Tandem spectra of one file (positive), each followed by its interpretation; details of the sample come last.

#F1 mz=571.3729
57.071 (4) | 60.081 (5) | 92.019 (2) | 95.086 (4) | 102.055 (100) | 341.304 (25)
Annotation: Ion formula probably C26H56N2O9P+. Another ion of the same compound would help confirm this. Confidence 0.70. Observed at 375 s.

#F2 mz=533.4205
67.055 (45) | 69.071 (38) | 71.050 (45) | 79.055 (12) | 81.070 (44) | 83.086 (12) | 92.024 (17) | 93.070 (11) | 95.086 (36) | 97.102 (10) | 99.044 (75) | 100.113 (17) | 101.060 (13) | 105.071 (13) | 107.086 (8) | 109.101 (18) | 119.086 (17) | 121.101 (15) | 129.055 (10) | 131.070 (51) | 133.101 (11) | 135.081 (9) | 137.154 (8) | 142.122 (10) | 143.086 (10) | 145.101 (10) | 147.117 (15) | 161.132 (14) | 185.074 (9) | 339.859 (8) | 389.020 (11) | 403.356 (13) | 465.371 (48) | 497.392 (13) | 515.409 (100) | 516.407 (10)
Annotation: Ion formula probably C33H57O5+. Confidence 0.70. Observed at 430 s.

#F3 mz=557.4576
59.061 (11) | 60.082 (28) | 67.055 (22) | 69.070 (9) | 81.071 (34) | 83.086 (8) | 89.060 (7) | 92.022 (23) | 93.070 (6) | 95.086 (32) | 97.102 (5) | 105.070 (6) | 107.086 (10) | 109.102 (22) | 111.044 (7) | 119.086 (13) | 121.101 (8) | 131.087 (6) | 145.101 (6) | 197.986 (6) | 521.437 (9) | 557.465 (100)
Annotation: Losses from the precursor: 2 H2O to 521.437. Small ions: 119.086 C9H11+, 109.102 C8H13+, 95.086 C7H11+, 81.071 C6H9+, 67.055 C5H7+. Observed at 500 s.

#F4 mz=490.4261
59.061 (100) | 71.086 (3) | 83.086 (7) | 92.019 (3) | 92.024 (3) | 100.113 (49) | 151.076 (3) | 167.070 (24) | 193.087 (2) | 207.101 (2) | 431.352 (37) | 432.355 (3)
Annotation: Small ions: 100.113 C6H14N+, 83.086 C6H11+. Observed at 647 s.

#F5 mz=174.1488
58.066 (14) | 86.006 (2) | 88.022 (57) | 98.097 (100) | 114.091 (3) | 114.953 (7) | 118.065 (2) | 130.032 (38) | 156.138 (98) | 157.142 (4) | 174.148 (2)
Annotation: Losses from the precursor: H2O to 156.138. The ion is C9H20NO2+. Confidence 1.00. Observed at 766 s.
Possible structures for C9H21NO3 [M+H-H2O]+ (probability): Triisopropanolamine, CC(O)CN(CC(C)O)CC(C)O (0.30); none of these (0.70)

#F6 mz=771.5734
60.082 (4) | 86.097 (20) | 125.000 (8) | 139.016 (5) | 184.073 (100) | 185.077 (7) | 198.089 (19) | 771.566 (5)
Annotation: Ion formula probably C43H81NO8P+. Observed at 771 s.

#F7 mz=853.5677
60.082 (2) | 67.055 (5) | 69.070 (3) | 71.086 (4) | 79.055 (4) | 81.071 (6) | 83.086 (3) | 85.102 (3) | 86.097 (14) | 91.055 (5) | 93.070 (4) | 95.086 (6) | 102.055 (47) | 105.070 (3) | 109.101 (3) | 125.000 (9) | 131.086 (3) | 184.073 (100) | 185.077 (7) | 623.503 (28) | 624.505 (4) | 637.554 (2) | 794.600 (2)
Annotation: Small ions: 102.055 C4H8NO2+, 95.086 C7H11+, 86.097 C5H12N+, 81.071 C6H9+, 67.055 C5H7+. Observed at 874 s.

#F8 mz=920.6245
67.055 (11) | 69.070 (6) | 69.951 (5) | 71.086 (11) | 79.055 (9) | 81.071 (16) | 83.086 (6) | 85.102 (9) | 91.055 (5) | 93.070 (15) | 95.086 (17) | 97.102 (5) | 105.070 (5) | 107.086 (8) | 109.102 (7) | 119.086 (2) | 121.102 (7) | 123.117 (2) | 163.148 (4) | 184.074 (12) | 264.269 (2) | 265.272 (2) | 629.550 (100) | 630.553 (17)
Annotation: Small ions: 95.086 C7H11+, 93.070 C7H9+, 81.071 C6H9+, 71.086 C5H11+, 67.055 C5H7+. Observed at 915 s.

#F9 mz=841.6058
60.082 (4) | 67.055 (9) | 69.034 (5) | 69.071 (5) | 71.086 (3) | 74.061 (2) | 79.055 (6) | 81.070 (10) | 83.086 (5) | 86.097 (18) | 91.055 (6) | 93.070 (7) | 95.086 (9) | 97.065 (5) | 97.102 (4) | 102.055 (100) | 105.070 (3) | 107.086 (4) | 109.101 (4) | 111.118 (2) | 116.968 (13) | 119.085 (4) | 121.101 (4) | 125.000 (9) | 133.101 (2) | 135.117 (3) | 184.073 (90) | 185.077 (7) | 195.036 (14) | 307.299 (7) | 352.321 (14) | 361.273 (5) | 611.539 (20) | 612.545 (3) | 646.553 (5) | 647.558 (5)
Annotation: Small ions: 102.055 C4H8NO2+, 95.086 C7H11+, 86.097 C5H12N+, 81.070 C6H9+, 67.055 C5H7+. Observed at 941 s.

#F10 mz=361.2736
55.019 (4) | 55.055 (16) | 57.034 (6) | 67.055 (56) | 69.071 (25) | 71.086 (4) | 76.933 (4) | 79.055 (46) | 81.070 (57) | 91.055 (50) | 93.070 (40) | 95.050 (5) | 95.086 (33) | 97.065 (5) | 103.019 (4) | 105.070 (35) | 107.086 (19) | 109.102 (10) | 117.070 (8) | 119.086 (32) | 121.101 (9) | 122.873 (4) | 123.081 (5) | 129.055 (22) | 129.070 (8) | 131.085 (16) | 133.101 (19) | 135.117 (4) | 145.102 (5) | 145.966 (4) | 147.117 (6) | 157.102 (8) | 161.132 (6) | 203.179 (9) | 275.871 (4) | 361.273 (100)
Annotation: Small ions: 105.070 C8H9+, 93.070 C7H9+, 91.055 C7H7+, 81.070 C6H9+, 79.055 C6H7+. Possible markers: 91.055 (benzyl or tropylium). Observed at 942 s.

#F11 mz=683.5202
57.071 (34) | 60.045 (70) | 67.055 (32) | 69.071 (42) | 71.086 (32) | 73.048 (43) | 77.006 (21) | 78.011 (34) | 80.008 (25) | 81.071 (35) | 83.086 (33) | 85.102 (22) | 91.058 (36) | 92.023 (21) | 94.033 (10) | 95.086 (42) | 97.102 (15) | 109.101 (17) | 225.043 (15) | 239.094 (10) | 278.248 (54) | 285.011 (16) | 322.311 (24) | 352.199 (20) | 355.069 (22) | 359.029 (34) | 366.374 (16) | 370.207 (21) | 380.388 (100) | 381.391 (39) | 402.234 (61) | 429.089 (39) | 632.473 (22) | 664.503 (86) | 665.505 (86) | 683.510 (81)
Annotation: Small ions: 95.086 C7H11+, 83.086 C6H11+, 81.071 C6H9+, 71.086 C5H11+, 69.071 C5H9+. Observed at 949 s.

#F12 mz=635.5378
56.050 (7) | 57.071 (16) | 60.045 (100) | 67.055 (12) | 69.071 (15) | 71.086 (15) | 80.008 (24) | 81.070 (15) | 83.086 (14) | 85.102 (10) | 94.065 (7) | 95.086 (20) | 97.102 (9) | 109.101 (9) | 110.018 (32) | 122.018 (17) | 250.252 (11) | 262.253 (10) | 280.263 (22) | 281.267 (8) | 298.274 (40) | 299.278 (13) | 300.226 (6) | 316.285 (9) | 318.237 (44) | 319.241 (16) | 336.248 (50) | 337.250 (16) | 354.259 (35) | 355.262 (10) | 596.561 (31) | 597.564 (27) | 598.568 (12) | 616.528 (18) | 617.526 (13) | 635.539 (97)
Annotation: Small ions: 95.086 C7H11+, 83.086 C6H11+, 81.070 C6H9+, 71.086 C5H11+, 69.071 C5H9+. Observed at 955 s.

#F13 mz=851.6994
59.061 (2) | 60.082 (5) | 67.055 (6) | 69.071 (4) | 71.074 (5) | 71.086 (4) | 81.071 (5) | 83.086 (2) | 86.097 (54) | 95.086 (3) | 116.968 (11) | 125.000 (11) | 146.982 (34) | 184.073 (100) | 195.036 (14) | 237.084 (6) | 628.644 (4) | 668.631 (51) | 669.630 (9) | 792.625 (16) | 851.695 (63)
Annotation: Small ions: 86.097 C5H12N+, 81.071 C6H9+. Observed at 996 s.

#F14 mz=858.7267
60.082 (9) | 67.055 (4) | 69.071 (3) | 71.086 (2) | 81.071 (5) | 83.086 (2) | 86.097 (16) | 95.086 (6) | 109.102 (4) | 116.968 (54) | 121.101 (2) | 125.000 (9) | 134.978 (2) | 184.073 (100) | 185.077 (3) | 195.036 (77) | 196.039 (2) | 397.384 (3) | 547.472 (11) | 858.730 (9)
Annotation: Small ions: 95.086 C7H11+, 86.097 C5H12N+, 81.071 C6H9+. Observed at 1036 s.

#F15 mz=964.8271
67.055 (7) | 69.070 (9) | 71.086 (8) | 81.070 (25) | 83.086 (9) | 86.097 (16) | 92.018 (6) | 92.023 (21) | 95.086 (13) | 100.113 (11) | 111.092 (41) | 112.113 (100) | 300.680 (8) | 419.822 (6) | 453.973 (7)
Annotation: Small ions: 112.113 C7H14N+, 111.092 C6H11N2+, 95.086 C7H11+, 86.097 C5H12N+, 81.070 C6H9+. Possible markers: 86.097 (leucine or isoleucine immonium). Observed at 1084 s.

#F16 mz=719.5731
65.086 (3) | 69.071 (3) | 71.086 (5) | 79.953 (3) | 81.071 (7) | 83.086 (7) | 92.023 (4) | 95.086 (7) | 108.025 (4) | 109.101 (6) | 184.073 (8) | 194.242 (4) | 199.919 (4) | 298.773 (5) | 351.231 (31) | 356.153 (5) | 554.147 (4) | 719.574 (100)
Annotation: Likely the lipid CE 22:6 (C49H76O2, [M+Na]+). This scan alone may not settle the call. Confidence 0.74. Observed at 1125 s.

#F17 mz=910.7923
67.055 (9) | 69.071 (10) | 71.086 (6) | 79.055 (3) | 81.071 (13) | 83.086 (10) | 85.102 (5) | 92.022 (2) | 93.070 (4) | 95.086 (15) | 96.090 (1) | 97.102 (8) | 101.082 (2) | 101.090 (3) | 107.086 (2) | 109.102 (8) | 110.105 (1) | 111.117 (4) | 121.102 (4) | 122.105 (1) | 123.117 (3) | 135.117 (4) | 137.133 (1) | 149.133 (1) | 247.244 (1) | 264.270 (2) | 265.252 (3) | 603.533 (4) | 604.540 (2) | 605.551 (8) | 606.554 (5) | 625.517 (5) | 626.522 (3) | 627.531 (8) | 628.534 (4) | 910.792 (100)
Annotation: Ion formula probably C57H106NaO6+. Observed at 1149 s.

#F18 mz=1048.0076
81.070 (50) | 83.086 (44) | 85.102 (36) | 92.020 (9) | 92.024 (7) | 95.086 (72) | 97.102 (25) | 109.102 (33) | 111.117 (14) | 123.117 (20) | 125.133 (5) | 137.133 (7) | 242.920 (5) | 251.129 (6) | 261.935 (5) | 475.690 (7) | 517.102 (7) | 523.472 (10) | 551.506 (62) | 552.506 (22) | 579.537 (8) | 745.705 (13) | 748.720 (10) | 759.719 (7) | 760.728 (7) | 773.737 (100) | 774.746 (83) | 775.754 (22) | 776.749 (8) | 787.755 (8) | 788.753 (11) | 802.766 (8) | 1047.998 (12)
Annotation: The ion is C67H132NO6+. Likely class: Glycerolipids. The selected precursor is its M+1 isotope peak. Confidence 0.97. Observed at 1241 s.

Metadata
Sample origin: Homo sapiens
Acquired on: Q-Exactive MS
Study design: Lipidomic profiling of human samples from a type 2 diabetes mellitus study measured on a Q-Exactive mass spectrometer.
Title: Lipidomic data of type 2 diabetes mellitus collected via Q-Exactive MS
